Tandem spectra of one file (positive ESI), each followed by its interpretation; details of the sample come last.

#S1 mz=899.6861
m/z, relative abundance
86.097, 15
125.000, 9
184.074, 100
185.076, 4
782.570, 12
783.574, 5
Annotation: Probably PC 42:4;O, C50H92NO9P, as [M+NH4]+. Estimated probability 0.87. Retention 12.3 min.
Peak formulas, by exact mass: 782.570 = C44H81NO8P+ loss of C6H15NO; 125.000 = C2H6O4P+; 86.097 = C5H12N+

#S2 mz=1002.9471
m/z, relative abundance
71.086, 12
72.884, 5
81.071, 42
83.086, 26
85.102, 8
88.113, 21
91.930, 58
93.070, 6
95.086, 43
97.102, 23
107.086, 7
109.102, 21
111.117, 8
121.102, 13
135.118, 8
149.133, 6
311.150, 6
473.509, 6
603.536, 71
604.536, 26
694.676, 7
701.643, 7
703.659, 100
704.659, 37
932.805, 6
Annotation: Tentative composition C64H124NO6+. Estimated probability 0.74. Retention 17.9 min.
Peak formulas, by exact mass: 703.659 = C46H87O4+; 701.643 = C46H85O4+; 694.676 = C44H88NO4+; 604.536 = C38H70NO4+; 603.536 = C39H71O4+; 473.509 = C34H65+; 311.150 = C16H23O6+; 149.133 = C11H17+; 135.118 = C10H15+; 121.102 = C9H13+; 111.117 = C8H15+; 109.102 = C8H13+; 107.086 = C8H11+; 97.102 = C7H13+; 95.086 = C7H11+; 93.070 = C7H9+; 85.102 = C6H13+; 83.086 = C6H11+; 81.071 = C6H9+; 71.086 = C5H11+

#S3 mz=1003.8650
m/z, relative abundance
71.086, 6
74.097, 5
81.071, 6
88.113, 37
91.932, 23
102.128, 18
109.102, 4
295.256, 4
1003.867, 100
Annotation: Composition C64H116NaO6+; not identified further. Another ion of the same compound would help confirm this. Retention 17.5 min.

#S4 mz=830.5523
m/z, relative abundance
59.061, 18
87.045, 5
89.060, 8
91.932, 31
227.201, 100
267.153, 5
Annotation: Fragments with one fitting formula: 89.060 C4H9O2+, 59.061 C2H7N2+. Retention 2.9 min.

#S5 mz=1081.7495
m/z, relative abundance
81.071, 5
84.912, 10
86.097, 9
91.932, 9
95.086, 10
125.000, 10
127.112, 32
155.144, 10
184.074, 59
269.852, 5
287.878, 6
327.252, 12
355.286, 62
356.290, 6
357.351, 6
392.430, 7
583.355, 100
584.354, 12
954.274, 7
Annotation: Fragments with one fitting formula: 95.086 C7H11+, 86.097 C5H12N+, 81.071 C6H9+. Retention 10.5 min.

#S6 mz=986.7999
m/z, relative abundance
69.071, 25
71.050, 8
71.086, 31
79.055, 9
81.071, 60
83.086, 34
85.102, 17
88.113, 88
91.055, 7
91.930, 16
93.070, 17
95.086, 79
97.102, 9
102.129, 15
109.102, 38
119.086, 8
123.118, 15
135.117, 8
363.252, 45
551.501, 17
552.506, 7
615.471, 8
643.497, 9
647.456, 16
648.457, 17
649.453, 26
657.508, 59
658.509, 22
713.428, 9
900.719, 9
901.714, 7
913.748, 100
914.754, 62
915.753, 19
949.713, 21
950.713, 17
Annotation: Fragments with one fitting formula: 135.117 C10H15+, 123.118 C9H15+, 119.086 C9H11+, 109.102 C8H13+, 102.129 C6H16N+, 97.102 C7H13+, 95.086 C7H11+, 93.070 C7H9+, 91.055 C7H7+, 88.113 C5H14N+, 85.102 C6H13+, 83.086 C6H11+, 81.071 C6H9+, 79.055 C6H7+, 71.086 C5H11+, 69.071 C5H9+. Retention 15.6 min.

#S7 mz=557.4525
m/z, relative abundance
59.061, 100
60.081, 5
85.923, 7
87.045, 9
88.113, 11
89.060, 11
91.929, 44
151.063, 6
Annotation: Tentative composition C31H61N2O6+. Another ion of the same compound would help confirm this. Estimated probability 0.70. Retention 11.4 min.
Peak formulas, by exact mass: 88.113 = C5H14N+; 87.045 = C4H7O2+; 60.081 = C3H10N+; 59.061 = C2H7N2+

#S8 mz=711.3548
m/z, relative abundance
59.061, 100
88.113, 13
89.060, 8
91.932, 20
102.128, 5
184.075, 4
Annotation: Fragments with one fitting formula: 89.060 C4H9O2+, 88.113 C5H14N+, 59.061 C2H7N2+. Retention 2.9 min.

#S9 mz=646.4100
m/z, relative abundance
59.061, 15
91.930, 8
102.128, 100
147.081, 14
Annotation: Fragments with one fitting formula: 102.128 C6H16N+, 59.061 C2H7N2+. Retention 4.4 min.

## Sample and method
Sample origin: Homo sapiens
MS platform: Q-Exactive
Preparation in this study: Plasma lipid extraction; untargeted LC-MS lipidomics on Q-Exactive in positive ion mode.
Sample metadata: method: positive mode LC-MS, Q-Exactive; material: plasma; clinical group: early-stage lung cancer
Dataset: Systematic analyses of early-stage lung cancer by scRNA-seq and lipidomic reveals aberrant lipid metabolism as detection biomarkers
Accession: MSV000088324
